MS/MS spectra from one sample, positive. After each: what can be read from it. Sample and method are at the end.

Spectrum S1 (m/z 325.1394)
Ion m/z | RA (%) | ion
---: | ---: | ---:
191.0806 | 100 | C10H11N2O2+ from *n1c(=O)c(=O)[nH]c2cc(C)c(C)cc21
173.0701 | 18 | C10H9N2O+
175.0862 | 11 | C10H11N2O+
192.0843 | 10 | 
147.0904 | 8 | C9H11N2+
307.1258 | 7 | C15H19N2O5+
145.0753 | 6 | C9H9N2+
118.0657 | 4 | 
120.0781 | 4 | 
278.1852 | 3 | 
201.0647 | 3 | 
146.0578 | 3 | 
174.0713 | 3 | 
233.0888 | 3 | 
279.1887 | 3 | 
166.0829 | 3 | 
308.1351 | 2 | 
127.0389 | 2 | 
191.0297 | 2 | 
72.0823 | 2 | 
168.0660 | 2 | 
What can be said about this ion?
[M+H]+ of C15H20N2O6, probably Quinoxalinedione + 2Methyl +, Cc1cc2[nH]c(=O)c(=O)n(CC(O)C(O)C(O)CO)c2cc1C. Class: Diazanaphthalenes. Elutes at 3.2 min.
Ranked candidates for C15H20N2O6 [M+H]+: Quinoxalinedione + 2Methyl +, Cc1cc2[nH]c(=O)c(=O)n(CC(O)C(O)C(O)CO)c2cc1C: 0.76 | Cc1cc2[nH]c(=O)c(=O)[nH]c2c(CC(O)C(O)C(O)CO)c1C: 0.05 | none of these: 0.19

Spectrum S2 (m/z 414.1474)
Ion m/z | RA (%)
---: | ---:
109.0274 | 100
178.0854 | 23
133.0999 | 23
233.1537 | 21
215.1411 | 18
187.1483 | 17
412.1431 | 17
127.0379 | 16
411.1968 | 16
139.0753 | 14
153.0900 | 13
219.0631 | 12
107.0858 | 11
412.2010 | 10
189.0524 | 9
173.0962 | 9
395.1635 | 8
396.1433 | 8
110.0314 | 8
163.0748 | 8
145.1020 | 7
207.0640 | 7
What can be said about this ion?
Low-mass fragments fit 107.0858 C8H11+. Candidate ion formulas, none certain: C21H24N3O4S+ 0.46. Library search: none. Elutes at 3.3 min.

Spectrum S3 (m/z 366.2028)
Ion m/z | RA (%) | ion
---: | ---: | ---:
207.1122 | 100 | C11H15N2O2+
366.2021 | 36 | precursor
136.0379 | 27 | C7H6NO2+
221.1264 | 19 | C12H17N2O2+
130.0853 | 14 | C6H12NO2+
253.1178 | 12 | C12H17N2O4+
271.1660 | 10 | 
208.1148 | 9 | 
96.0427 | 7 | C5H6NO+
225.1564 | 5 | 
163.0762 | 5 | 
135.0798 | 4 | C9H11O+
140.1445 | 3 | 
267.1305 | 3 | 
263.0613 | 3 | 
364.1497 | 2 | 
152.0703 | 2 | 
186.1482 | 2 | 
137.0426 | 2 | 
What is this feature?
Tentative composition C18H28N3O5+. Elutes at 3.3 min.

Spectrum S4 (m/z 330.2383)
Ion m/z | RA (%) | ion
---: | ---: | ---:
171.1482 | 100 | C9H19N2O+
328.1163 | 84 | 
72.0805 | 50 | C4H10N+
149.0584 | 41 | C9H9O2+
269.1033 | 35 | 
135.1161 | 29 | C10H15+
231.1709 | 27 | C11H23N2O3+
286.1049 | 18 | 
258.1099 | 17 | 
270.1111 | 16 | 
283.1085 | 16 | 
109.0263 | 15 | 
172.1517 | 15 | 
132.1016 | 13 | C6H14NO2+
86.0955 | 10 | C5H12N+
199.1429 | 9 | C10H19N2O2+
105.0342 | 8 | C7H5O+
163.0730 | 8 | 
93.0678 | 7 | 
150.0632 | 7 | 
285.0975 | 7 | 
271.1223 | 7 | 
Best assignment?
Tentative composition C16H32N3O4+. Elutes at 3.3 min.
Ranked candidates for C16H31N3O4 [M+H]+: Val-Val-Ile, CCC(C)C(NC(=O)C(NC(=O)C(N)C(C)C)C(C)C)C(=O)O: 0.16 | Val-Val-Leu, CC(C)CC(NC(=O)C(NC(=O)C(N)C(C)C)C(C)C)C(=O)O: 0.04 | none of these: 0.80

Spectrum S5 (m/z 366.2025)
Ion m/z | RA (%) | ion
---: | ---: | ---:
207.1123 | 100 | C11H15N2O2+
366.2039 | 30 | precursor
136.0392 | 26 | C7H6NO2+
221.1280 | 24 | C12H17N2O2+
163.0743 | 22 | C10H11O2+
135.0793 | 19 | C9H11O+
253.1179 | 15 | C12H17N2O4+
130.0858 | 15 | C6H12NO2+
166.0878 | 10 | 
322.1735 | 9 | C16H24N3O4+
271.1662 | 8 | 
96.0431 | 7 | C5H6NO+
208.1154 | 7 | 
72.0819 | 6 | 
140.1418 | 6 | C9H18N+
207.0707 | 5 | 
173.1294 | 5 | 
222.1306 | 5 | 
267.1334 | 5 | C13H19N2O4+
225.1591 | 5 | C12H21N2O2+
144.1001 | 4 | 
128.1061 | 4 | 
What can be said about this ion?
Tentative composition C18H28N3O5+. Elutes at 3.3 min.

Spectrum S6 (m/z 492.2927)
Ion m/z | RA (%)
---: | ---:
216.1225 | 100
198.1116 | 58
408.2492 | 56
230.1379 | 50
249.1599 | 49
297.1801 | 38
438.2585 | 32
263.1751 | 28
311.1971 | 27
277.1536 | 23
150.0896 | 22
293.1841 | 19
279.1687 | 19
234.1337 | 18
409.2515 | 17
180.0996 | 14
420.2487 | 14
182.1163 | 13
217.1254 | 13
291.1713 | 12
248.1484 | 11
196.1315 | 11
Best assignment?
Losses from the precursor: 3 H2O to 438.2585. No confident formula. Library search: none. Elutes at 3.3 min.

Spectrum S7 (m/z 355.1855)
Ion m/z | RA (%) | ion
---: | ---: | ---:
212.1271 | 100 | C11H18NO3+
211.1433 | 90 | C11H19N2O2+
309.1801 | 43 | C16H25N2O4+
194.1158 | 32 | C11H16NO2+
109.0274 | 26 | C6H5O2+
319.1634 | 23 | C17H23N2O4+
139.0865 | 19 | C7H11N2O+
127.0394 | 18 | C6H7O3+
353.1262 | 17 | 
355.1817 | 17 | precursor
213.1313 | 15 | 
353.0875 | 13 | 
167.0803 | 12 | C8H11N2O2+
132.0802 | 11 | C9H10N+
221.1280 | 9 | C12H17N2O2+
310.1851 | 9 | 
97.0282 | 8 | C5H5O2+
235.1034 | 8 | 
293.0666 | 8 | 
236.0910 | 8 | C12H14NO4+
136.0394 | 8 | C7H6NO2+
265.0775 | 7 | 
Which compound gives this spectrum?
Likely formula C17H26N2O6 ([M+H]+, ion C17H27N2O6+). Elutes at 3.4 min.
Ranked candidates for C17H26N2O6 [M+H]+: CC(C)CC1C(=O)N2CCCC2C2(O)OC(C(=O)O)(C(C)C)C(=O)N12: 0.20 | none of these: 0.80

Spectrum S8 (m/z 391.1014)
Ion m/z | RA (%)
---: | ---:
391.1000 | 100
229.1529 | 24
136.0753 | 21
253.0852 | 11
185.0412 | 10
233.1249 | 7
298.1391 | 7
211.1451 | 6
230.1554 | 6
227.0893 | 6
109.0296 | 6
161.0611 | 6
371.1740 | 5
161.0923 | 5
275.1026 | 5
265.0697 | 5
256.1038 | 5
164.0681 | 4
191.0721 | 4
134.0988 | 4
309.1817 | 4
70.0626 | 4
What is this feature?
Ion formula C17H20NaO9+; adduct and structure open. A better scan would help confirm this. Elutes at 3.4 min.

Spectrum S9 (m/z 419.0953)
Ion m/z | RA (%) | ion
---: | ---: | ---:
419.0958 | 100 | precursor
293.0630 | 11 | 
239.0869 | 4 | C10H16NaO5+
109.0271 | 3 | C6H5O2+
120.0770 | 3 | 
219.1471 | 2 | 
204.0654 | 1 | 
237.1064 | 1 | 
255.0722 | 1 | 
149.0183 | 1 | 
125.0207 | 1 | C4H6NaO3+
417.1694 | 1 | 
110.0327 | 1 | 
162.0645 | 1 | 
207.0649 | 1 | C11H11O4+
173.1281 | 1 | 
277.1208 | 1 | 
111.0359 | 1 | 
416.1669 | 1 | 
169.0671 | 1 | 
237.0727 | 1 | 
135.0787 | 1 | 
Which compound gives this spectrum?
Likely formula C18H20O10 ([M+Na]+, ion C18H20NaO10+). Another ion of the same compound would help confirm this. Elutes at 3.5 min.

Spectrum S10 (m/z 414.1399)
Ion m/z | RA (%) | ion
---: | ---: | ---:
109.0280 | 100 | C6H5O2+
127.0387 | 16 | C6H7O3+
158.1161 | 14 | C8H16NO2+
177.0537 | 8 | C10H9O3+
189.0508 | 6 | 
110.0304 | 6 | 
163.0767 | 6 | 
412.1377 | 6 | 
116.0698 | 5 | 
81.0342 | 5 | C5H5O+
235.0569 | 5 | 
179.0702 | 5 | C10H11O3+
268.0963 | 5 | C16H14NO3+
253.0698 | 5 | C12H13O6+
239.1740 | 4 | 
412.1732 | 4 | 
254.0745 | 4 | 
153.0527 | 4 | 
125.0218 | 4 | 
411.1959 | 4 | 
135.0791 | 4 | 
133.0616 | 3 | 
Which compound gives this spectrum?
Likely formula C18H20O10 ([M+NH4]+, ion C18H24NO10+). A better scan would help confirm this. Elutes at 3.5 min.

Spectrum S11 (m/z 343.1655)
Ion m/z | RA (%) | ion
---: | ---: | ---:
146.0585 | 100 | C9H8NO+
96.0439 | 57 | C5H6NO+
229.1535 | 57 | 
120.0796 | 49 | C8H10N+
343.1639 | 39 | precursor
86.0961 | 37 | C5H12N+
341.1488 | 19 | 
70.0644 | 16 | C4H8N+
147.0631 | 15 | 
114.0549 | 14 | C5H8NO2+
163.0767 | 13 | 
166.0862 | 11 | C9H12NO2+
192.0637 | 11 | C10H10NO3+
187.1397 | 10 | 
105.0323 | 10 | C7H5O+
109.0274 | 9 | C6H5O2+
199.1816 | 8 | 
107.0487 | 7 | C7H7O+
121.0278 | 6 | C7H5O2+
341.1085 | 6 | 
297.0759 | 6 | 
235.0896 | 6 | 
Identity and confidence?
Likely formula C19H22N2O4 ([M+H]+, ion C19H23N2O4+). Elutes at 3.5 min.

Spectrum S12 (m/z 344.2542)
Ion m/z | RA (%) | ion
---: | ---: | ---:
86.0959 | 100 | C5H12N+
229.1534 | 42 | C11H21N2O3+
199.1790 | 35 | C11H23N2O+
185.1653 | 21 | C10H21N2O+
116.0696 | 16 | C5H10NO2+
70.0654 | 12 | C4H8N+
125.0223 | 12 | C6H5O3+
163.0761 | 10 | 
328.1180 | 8 | 
230.1553 | 7 | 
72.0808 | 7 | C4H10N+
231.1685 | 6 | C11H23N2O3+
183.1493 | 5 | C10H19N2O+
183.1120 | 5 | C9H15N2O2+
152.1064 | 5 | C9H14NO+
132.1002 | 5 | C6H14NO2+
105.0299 | 5 | C2H5N2O3+
137.0598 | 5 | C8H9O2+
283.0810 | 5 | 
121.0993 | 5 | C9H13+
135.0802 | 4 | C9H11O+
253.0868 | 4 | 
Identity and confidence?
Likely formula C17H33N3O4 ([M+H]+, ion C17H34N3O4+). Elutes at 3.6 min.
Ranked candidates for C17H33N3O4 [M+H]+: Leu-Leu-Val, CC(C)CC(N)C(=O)NC(CC(C)C)C(=O)NC(C(=O)O)C(C)C: 0.08 | Ile-Leu-Val, CCC(C)C(N)C(=O)NC(CC(C)C)C(=O)NC(C(=O)O)C(C)C: 0.04 | none of these: 0.88

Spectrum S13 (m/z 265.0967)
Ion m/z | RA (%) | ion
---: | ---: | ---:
206.0834 | 100 | 
265.0965 | 96 | precursor
247.0861 | 42 | C16H11N2O+
219.0915 | 23 | C15H11N2+
207.0886 | 22 | 
185.0709 | 12 | C11H9N2O+
248.0907 | 10 | 
235.0850 | 9 | C15H11N2O+
167.0593 | 9 | C11H7N2+ from *c1nccc2c1[nH]c1ccccc12
220.0941 | 4 | 
205.0758 | 4 | 
208.0932 | 3 | 
223.0882 | 2 | 
What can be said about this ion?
[M+H]+ of C16H12N2O2, probably Perlolyrine, OCc1ccc(-c2nccc3c2[nH]c2ccccc23)o1. Elutes at 4.0 min.
Ranked candidates for C16H12N2O2 [M+H]+: Perlolyrine, OCc1ccc(-c2nccc3c2[nH]c2ccccc23)o1: 0.74 | none of these: 0.26

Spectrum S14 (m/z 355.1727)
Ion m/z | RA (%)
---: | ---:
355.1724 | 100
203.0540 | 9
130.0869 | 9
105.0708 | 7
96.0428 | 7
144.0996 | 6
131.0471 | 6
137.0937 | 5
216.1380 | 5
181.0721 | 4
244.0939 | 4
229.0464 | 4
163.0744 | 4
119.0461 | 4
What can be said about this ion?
Ion formula C16H28NaO7+; adduct and structure open. Another ion of the same compound would help confirm this. Elutes at 4.0 min.

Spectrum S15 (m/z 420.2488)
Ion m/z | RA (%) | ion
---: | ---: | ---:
277.1924 | 100 | C21H25+
420.2505 | 62 | precursor
278.1910 | 24 | C20H24N+
116.0699 | 20 | C5H10NO2+
243.0899 | 18 | 
182.1511 | 15 | 
325.2140 | 13 | 
86.0940 | 12 | 
96.0445 | 11 | C5H6NO+
215.0729 | 8 | 
209.1286 | 8 | C11H17N2O2+
189.0509 | 7 | C6H9N2O5+
417.2119 | 7 | 
127.0718 | 6 | 
418.2162 | 6 | 
159.0781 | 6 | 
225.0776 | 6 | 
70.0665 | 6 | 
167.0699 | 6 | C9H11O3+
418.2519 | 6 | 
241.0864 | 5 | 
418.1712 | 5 | 
Identity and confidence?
Tentative composition C22H34N3O5+. Class: Carboxylic acids and derivatives. Elutes at 4.0 min.

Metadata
Source given for the study: food metagenome
Instrument: maXis
Extract: ethanol-water (9:1)
Material: Vinegar
Setting: liquid
Method: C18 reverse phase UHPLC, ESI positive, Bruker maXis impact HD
Food category: food_source_plant
Dataset: GFOP - Food - Beverage - Data set 1
Tags: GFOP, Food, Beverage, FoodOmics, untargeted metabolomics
